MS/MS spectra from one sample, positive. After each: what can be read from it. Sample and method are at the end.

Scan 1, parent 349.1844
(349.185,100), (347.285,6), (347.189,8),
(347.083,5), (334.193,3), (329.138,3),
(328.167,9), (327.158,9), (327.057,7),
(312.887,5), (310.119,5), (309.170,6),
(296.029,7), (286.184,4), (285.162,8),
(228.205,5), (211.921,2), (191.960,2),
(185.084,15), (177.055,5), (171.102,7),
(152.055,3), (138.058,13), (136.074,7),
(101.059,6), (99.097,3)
Best ion formula, uncertain: C18H23F2N4O+. This scan alone may not settle the call. RT 120 s.

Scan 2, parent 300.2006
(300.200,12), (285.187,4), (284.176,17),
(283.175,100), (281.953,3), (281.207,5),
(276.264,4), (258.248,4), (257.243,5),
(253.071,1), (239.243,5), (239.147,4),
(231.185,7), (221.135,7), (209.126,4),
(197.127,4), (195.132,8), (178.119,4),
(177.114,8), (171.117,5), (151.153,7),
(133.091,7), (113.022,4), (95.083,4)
Best ion formula, uncertain: C12H30NO7+. Another ion of the same compound would help confirm this. (p = 0.54). RT 124 s.

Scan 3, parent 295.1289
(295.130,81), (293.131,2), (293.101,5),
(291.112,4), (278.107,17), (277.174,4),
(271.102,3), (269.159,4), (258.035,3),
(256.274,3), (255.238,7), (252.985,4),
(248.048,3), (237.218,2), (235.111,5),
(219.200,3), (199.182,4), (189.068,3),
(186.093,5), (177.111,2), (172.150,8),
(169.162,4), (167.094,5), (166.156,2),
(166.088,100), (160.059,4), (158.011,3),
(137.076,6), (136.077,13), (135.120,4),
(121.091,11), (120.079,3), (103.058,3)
Ion C14H19N2O5+, likely [M+H]+ of C14H18N2O5; structure open. RT 117 s.

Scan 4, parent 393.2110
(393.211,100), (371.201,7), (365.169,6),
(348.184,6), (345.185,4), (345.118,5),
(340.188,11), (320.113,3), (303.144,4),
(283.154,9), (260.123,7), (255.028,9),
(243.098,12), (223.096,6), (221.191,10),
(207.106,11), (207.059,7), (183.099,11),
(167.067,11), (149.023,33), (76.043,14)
Best ion formula, uncertain: C16H34NaO9+. Another ion of the same compound would help confirm this. RT 110 s.

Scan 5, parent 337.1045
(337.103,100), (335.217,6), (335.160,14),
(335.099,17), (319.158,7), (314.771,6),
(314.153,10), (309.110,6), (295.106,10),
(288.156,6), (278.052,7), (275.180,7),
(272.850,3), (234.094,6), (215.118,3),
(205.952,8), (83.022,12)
Best ion formula, uncertain: C18H18NaO5+. Another ion of the same compound would help confirm this. RT 123 s.

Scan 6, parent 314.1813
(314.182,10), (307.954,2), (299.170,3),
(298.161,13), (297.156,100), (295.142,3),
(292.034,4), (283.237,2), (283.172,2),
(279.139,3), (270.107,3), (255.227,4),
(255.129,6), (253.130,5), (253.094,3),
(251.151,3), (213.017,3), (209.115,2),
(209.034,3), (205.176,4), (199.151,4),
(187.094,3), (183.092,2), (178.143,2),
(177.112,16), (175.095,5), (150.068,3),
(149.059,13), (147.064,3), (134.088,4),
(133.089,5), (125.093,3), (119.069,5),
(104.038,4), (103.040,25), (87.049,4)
Assigned ions: 297.156 C12H25O8+, 177.112 C8H17O4+, 149.059 C9H9O2+, 103.040 C4H7O3+. Ion C12H28NO8+, likely [M+NH4]+ of C12H24O8; structure open. (p = 0.90). RT 127 s.

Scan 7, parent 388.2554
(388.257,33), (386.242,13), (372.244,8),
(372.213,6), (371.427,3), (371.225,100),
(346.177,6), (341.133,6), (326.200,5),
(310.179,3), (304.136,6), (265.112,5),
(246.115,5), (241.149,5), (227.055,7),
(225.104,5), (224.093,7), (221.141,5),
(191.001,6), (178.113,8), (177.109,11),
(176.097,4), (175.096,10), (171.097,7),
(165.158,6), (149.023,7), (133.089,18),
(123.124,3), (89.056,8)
Best ion formula, uncertain: C20H35N3NaO3+. RT 122 s.

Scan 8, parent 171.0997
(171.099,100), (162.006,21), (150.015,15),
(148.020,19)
Best ion formula, uncertain: C7H16NaO3+. This scan alone may not settle the call. RT 113 s.

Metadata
Species: Homo sapiens
Acquired on: maXis
Preparation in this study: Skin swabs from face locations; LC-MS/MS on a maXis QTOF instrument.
Run details: material: facial skin swab; time: day 14, 88 hours after use; treatment: Colgate facial cleanser
Study: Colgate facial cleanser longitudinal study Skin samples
Keywords: Facial cleanser, skin, temporal
Repository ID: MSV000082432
